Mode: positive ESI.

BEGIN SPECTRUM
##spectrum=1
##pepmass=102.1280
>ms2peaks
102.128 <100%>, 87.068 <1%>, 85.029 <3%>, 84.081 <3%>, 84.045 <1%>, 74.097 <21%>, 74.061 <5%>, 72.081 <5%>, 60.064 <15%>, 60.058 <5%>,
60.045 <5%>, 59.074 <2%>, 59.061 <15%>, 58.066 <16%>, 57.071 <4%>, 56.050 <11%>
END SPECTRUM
C6H16N+; most likely C6H15N as [M+H]+. No structure assigned. tR 4.8 min.

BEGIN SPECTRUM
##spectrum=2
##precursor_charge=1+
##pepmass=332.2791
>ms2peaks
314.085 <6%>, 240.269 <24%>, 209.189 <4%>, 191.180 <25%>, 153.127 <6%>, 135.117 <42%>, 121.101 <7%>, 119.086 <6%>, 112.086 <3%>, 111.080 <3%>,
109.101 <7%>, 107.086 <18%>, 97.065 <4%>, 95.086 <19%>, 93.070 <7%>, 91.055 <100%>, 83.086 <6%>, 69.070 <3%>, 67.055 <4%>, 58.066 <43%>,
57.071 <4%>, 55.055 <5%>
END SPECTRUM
Tentative composition C18H38NO4+. This spectrum alone may not be enough to confirm it. Estimated probability 0.63. tR 5.3 min.
Assigned peaks: 55.055 = C4H7+; 83.086 = C6H11+; 91.055 = C7H7+; 93.070 = C7H9+; 95.086 = C7H11+; 97.065 = C6H9O+; 107.086 = C8H11+; 109.101 = C8H13+; 119.086 = C9H11+; 121.101 = C9H13+; 135.117 = C10H15+ loss of C8H23NO4; 153.127 = C10H17O+ loss of C8H21NO3; 240.269 = C16H34N+ loss of C2H4O4

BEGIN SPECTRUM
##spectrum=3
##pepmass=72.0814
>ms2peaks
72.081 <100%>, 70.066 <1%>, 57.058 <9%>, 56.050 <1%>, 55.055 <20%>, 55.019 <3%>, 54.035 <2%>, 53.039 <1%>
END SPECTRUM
C4H10N+; most likely C4H9N as [M+H]+. No structure assigned. Estimated probability 0.90. tR 4.5 min.
Assigned peaks: 55.055 = C4H7+ loss of NH3; 56.050 = C3H6N+ loss of CH4; 72.081 = precursor
Chance of each structure for C4H9N [M+H]+: Pyrrolidine, C1CCNC1 0.43; 3-Buten-1-amine, C=CCCN 0.08; cyclopropyl(methanidyl)azanium, [CH2-][NH2+]C1CC1 0.03; other 0.46

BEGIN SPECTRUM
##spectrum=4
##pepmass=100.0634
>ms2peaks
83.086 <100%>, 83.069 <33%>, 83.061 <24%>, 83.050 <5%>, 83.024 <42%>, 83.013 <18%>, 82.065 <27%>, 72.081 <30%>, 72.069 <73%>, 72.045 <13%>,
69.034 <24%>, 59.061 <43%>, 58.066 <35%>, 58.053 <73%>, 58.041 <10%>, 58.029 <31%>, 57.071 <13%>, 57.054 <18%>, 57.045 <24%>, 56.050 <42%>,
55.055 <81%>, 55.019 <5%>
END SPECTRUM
Mass differences fit CO to 72.069, C2H2O to 58.053. Low-mass fragments fit 83.061 C4H7N2+, 72.045 C3H6NO+, 69.034 C4H5O+, 59.061 C2H7N2+, 58.066 C3H8N+, 58.029 C2H4NO+, 57.045 C2H5N2+, 56.050 C3H6N+, 55.055 C4H7+, 55.019 C3H3O+. No formula scored well. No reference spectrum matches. tR 4.7 min.

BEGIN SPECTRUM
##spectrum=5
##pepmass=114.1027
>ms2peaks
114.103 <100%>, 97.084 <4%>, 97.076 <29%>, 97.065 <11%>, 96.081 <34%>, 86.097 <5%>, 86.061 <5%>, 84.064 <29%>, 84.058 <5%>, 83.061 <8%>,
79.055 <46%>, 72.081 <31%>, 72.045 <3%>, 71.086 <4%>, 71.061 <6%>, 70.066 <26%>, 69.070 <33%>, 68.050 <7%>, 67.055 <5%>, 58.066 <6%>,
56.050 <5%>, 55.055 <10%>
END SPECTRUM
Tentative composition C5H12N3+. tR 4.7 min.

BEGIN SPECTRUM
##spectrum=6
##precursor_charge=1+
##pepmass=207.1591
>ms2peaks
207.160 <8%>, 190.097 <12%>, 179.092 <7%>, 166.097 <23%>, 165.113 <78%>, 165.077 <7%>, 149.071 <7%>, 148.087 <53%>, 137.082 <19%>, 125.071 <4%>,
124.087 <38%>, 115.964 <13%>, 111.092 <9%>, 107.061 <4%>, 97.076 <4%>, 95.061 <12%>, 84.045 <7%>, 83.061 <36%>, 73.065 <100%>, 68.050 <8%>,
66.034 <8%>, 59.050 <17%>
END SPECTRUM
C10H23O4+; most likely C10H22O4 as [M+H]+. No structure assigned. tR 4.5 min.

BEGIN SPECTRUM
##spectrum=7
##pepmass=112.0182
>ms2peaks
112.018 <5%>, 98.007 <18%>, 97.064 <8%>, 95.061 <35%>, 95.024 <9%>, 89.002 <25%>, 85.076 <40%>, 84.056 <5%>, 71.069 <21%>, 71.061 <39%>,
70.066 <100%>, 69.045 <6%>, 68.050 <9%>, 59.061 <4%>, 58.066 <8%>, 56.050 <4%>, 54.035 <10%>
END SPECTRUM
No formula scored well. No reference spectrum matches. tR 5.5 min.

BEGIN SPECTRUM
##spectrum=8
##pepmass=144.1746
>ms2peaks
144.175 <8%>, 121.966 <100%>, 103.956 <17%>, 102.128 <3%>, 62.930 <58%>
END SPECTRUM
Tentative composition C9H22N+. Some main peaks are unassigned, so the spectrum may be mixed. tR 5.5 min.

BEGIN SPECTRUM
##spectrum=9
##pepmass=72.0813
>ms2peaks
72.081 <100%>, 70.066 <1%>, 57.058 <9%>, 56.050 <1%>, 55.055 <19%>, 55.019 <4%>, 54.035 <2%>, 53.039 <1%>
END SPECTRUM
C4H10N+; most likely C4H9N as [M+H]+. No structure assigned. Estimated probability 0.90. tR 5.3 min.
Assigned peaks: 55.055 = C4H7+ loss of NH3; 56.050 = C3H6N+ loss of CH4; 72.081 = precursor
Chance of each structure for C4H9N [M+H]+: Pyrrolidine, C1CCNC1 0.43; 3-Buten-1-amine, C=CCCN 0.08; cyclopropyl(methanidyl)azanium, [CH2-][NH2+]C1CC1 0.03; other 0.46

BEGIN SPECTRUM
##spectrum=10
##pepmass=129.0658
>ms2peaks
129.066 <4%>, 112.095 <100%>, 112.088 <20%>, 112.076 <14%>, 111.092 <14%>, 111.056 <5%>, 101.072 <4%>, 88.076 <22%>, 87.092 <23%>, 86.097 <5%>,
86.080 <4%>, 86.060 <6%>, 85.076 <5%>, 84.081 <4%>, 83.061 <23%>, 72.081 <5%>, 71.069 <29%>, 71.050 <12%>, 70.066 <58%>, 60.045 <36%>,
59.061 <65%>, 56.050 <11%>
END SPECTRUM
The ion is C5H9N2O2+. tR 5.2 min.

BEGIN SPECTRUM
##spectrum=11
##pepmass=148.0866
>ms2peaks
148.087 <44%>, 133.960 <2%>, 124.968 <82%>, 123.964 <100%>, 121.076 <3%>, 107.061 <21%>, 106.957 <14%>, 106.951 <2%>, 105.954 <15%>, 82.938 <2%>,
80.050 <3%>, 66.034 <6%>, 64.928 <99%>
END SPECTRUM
Tentative composition C8H10N3+. Some main peaks are unassigned, so the spectrum may be mixed. tR 5.4 min.

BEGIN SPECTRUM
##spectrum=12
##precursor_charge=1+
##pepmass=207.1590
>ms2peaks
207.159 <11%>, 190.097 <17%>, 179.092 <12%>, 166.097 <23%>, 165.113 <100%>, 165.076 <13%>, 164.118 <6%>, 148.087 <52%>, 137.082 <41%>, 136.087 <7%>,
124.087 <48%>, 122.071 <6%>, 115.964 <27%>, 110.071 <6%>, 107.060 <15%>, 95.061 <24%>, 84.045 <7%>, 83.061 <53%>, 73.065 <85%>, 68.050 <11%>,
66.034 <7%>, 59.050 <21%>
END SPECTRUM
Tentative composition C10H23O4+. tR 5.4 min.

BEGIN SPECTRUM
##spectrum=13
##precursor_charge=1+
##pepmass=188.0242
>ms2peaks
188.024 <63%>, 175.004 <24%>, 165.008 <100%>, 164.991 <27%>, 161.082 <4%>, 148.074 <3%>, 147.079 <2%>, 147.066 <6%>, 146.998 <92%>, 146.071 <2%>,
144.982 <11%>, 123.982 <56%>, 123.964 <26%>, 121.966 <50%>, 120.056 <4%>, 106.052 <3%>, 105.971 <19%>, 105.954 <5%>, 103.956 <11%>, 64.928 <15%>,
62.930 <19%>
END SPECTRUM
Reads as iron adduct ion (FeC5H12N2O2+). Estimated probability 0.81. tR 5.1 min.

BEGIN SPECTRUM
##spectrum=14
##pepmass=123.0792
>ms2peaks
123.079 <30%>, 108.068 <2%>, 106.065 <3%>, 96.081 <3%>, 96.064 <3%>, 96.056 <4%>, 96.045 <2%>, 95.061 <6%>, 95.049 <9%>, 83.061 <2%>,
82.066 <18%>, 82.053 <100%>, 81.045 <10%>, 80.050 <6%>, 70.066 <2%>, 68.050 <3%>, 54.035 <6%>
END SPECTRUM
Low-mass fragments fit 95.061 C5H7N2+, 95.049 C6H7O+, 82.066 C5H8N+, 81.045 C4H5N2+, 80.050 C5H6N+, 54.035 C3H4N+. No formula scored well. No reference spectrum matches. tR 4.9 min.

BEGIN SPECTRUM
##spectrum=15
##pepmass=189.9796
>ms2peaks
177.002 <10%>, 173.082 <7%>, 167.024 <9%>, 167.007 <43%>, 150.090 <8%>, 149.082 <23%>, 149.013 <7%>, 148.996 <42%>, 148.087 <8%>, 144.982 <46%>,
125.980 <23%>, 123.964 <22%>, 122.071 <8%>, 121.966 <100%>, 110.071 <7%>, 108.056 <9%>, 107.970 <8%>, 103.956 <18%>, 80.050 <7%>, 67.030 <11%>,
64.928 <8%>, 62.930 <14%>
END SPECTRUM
No formula scored well. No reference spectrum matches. tR 4.6 min.

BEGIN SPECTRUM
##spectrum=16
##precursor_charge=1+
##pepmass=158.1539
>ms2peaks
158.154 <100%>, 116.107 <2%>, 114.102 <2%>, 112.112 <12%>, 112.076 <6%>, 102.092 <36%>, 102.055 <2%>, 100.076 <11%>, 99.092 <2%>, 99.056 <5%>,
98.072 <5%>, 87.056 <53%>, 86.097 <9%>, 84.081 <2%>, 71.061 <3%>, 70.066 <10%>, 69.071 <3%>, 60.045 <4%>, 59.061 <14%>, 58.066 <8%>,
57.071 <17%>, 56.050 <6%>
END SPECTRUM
C9H20NO+; most likely C9H19NO as [M+H]+. No structure assigned. Estimated probability 0.78. tR 4.6 min.
Assigned peaks: 56.050 = C3H6N+ loss of C6H14O; 57.071 = C4H9+ loss of C5H11NO; 58.066 = C3H8N+ loss of C6H12O; 60.045 = C2H6NO+ loss of C7H14; 69.071 = C5H9+ loss of C4H11NO; 70.066 = C4H8N+ loss of C5H12O; 86.097 = C5H12N+ loss of C4H8O; 100.076 = C5H10NO+ loss of C4H10; 102.092 = C5H12NO+ loss of C4H8; 112.112 = C7H14N+ loss of C2H6O; 158.154 = precursor

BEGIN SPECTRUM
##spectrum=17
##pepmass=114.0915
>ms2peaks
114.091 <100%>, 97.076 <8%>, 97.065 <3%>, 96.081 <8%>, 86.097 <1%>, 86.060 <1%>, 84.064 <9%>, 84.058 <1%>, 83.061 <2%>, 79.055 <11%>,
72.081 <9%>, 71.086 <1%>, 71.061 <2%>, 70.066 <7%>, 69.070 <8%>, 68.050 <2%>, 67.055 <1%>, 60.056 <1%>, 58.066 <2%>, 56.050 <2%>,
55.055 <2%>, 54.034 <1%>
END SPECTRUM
Tentatively Caprolactam, OC1=NCCCCC1 (C6H11NO, [M+H]+). Estimated probability 0.69. tR 4.9 min.
Assigned peaks: 54.034 = C3H4N+ loss of C3H8O; 55.055 = C4H7+ loss of C2H5NO; 56.050 = C3H6N+ loss of C3H6O; 58.066 = C3H8N+ loss of C3H4O; 67.055 = C5H7+ loss of CH5NO; 68.050 = C4H6N+ loss of C2H6O; 69.070 = C5H9+ loss of CH3NO; 70.066 = C4H8N+ loss of C2H4O; 71.086 = C5H11+ loss of HNCO; 72.081 = C4H10N+ loss of C2H2O; 79.055 = C6H7+ loss of H2O + NH3; 86.060 = C4H8NO+ loss of C2H4; 86.097 = C5H12N+ loss of CO; 96.081 = C6H10N+ loss of H2O; 97.065 = C6H9O+ loss of NH3; 114.091 = precursor
Chance of each structure for C6H11NO [M+H]+: Caprolactam, OC1=NCCCCC1 0.69; 3-iminohexan-2-one, CCCC(=N)C(C)=O 0.05; other 0.26

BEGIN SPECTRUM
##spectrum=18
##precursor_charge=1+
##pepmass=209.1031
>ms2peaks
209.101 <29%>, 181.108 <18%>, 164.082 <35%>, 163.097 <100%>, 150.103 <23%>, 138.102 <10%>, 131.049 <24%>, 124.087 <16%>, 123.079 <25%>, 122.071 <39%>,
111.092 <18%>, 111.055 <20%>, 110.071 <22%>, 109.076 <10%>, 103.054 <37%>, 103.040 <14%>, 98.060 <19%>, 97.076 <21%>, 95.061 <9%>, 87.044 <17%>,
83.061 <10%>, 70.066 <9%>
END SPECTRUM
C9H13N4O2+; most likely C9H12N4O2 as [M+H]+. No structure assigned. Estimated probability 0.80. tR 5.0 min.
Assigned peaks: 70.066 = C4H8N+ loss of C5H5N3O2; 83.061 = C4H7N2+ loss of C5H6N2O2; 87.044 = C4H7O2+ loss of C5H6N4; 95.061 = C5H7N2+ loss of C4H6N2O2; 97.076 = C5H9N2+ loss of C4H4N2O2; 98.060 = C5H8NO+ loss of C4H5N3O; 109.076 = C6H9N2+ loss of C3H4N2O2; 110.071 = C5H8N3+ loss of C4H5NO2; 111.055 = C5H7N2O+ loss of C4H6N2O; 111.092 = C6H11N2+ loss of C3H2N2O2; 122.071 = C6H8N3+ loss of C3H5NO2; 123.079 = C6H9N3+•; 124.087 = C6H10N3+ loss of C3H3NO2; 138.102 = C7H12N3+ loss of C2HNO2; 150.103 = C8H12N3+ loss of CHNO2; 163.097 = C8H11N4+ loss of CH2O2; 164.082 = C8H10N3O+ loss of CH3NO; 181.108 = C8H13N4O+ loss of CO

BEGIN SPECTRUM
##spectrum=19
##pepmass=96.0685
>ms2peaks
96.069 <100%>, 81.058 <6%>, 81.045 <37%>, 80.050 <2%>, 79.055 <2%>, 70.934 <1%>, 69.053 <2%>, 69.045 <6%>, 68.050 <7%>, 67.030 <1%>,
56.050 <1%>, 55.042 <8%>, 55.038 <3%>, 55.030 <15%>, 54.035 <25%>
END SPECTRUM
Low-mass fragments fit 81.045 C4H5N2+, 69.045 C3H5N2+, 68.050 C4H6N+, 55.030 C2H3N2+, 54.035 C3H4N+. No formula scored well. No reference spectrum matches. tR 4.7 min.

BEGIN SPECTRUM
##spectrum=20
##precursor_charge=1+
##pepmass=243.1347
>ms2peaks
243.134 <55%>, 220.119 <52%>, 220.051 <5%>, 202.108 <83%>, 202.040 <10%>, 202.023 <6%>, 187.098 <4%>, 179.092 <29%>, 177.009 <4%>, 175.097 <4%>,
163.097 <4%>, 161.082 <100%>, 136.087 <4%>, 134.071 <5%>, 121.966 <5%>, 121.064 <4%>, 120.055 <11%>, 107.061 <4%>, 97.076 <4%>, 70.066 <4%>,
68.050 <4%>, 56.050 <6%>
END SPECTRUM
Low-mass fragments fit 134.071 C7H8N3+, 120.055 C6H6N3+, 56.050 C3H6N+. No formula scored well. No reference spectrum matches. tR 5.0 min.

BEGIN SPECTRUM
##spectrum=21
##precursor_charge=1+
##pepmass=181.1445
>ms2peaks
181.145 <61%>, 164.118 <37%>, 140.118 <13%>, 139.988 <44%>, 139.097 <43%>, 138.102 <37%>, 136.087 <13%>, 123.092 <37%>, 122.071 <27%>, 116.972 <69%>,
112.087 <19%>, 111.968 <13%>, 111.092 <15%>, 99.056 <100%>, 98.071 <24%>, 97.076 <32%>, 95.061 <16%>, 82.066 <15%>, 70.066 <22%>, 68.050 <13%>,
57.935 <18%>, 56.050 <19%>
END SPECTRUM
Tentative composition C9H17N4+. Estimated probability 0.68. tR 5.3 min.
Assigned peaks: 56.050 = C3H6N+ loss of C6H11N3; 68.050 = C4H6N+ loss of C5H11N3; 70.066 = C4H8N+ loss of C5H9N3; 82.066 = C5H8N+ loss of C4H9N3; 95.061 = C5H7N2+ loss of C4H10N2; 97.076 = C5H9N2+ loss of C4H8N2; 98.071 = C4H8N3+ loss of C5H9N; 111.092 = C6H11N2+ loss of C3H6N2; 112.087 = C5H10N3+ loss of C4H7N; 122.071 = C6H8N3+ loss of C3H9N; 123.092 = C7H11N2+ loss of C2H6N2; 136.087 = C7H10N3+ loss of C2H7N; 138.102 = C7H12N3+ loss of C2H5N; 139.097 = C6H11N4+ loss of C3H6; 140.118 = C7H14N3+ loss of C2H3N; 164.118 = C9H14N3+ loss of NH3; 181.145 = precursor

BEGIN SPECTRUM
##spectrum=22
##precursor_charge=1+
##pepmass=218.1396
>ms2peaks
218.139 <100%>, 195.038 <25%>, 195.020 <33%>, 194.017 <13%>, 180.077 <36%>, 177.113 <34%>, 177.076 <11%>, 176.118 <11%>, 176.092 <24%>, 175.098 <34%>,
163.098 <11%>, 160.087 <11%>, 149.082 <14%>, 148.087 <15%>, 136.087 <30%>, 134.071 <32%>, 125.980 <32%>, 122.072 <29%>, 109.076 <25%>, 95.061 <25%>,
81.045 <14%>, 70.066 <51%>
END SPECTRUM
Mass differences fit C3H6 to 176.092. Low-mass fragments fit 160.087 C9H10N3+, 148.087 C8H10N3+, 136.087 C7H10N3+, 134.071 C7H8N3+, 122.072 C6H8N3+, 109.076 C6H9N2+, 95.061 C5H7N2+, 81.045 C4H5N2+, 70.066 C4H8N+. Possible markers: 70.066 (proline immonium). No formula scored well. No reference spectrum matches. tR 5.4 min.

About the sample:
MS platform: q-exactive plus
Study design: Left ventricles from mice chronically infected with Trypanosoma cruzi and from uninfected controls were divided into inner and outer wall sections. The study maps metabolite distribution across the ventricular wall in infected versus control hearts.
Run type: standard
Title: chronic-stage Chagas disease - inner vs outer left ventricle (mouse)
